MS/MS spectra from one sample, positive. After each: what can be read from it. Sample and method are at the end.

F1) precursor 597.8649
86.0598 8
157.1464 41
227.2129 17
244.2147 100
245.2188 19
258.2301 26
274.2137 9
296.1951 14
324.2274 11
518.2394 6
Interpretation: Fragments with one fitting formula: 86.0598 C4H8NO+. No confident formula. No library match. RT 1151 s.

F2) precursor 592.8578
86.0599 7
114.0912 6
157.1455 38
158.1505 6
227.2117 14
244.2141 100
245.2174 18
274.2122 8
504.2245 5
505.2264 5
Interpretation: Fragments with one fitting formula: 114.0912 C6H12NO+, 86.0599 C4H8NO+. No confident formula. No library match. RT 1128 s.

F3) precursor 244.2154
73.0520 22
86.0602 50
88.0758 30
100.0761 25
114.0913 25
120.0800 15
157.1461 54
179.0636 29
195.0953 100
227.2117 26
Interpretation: No confident formula. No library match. RT 1089 s.

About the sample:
Sample origin: Burkholderia
Acquired on: impact
Sample: strain: Burkholderia cenocepacia K56-2; genotype: wild type; medium: LB; extract: solid-phase extraction
Data set: Burkholderia trimethoprim LB
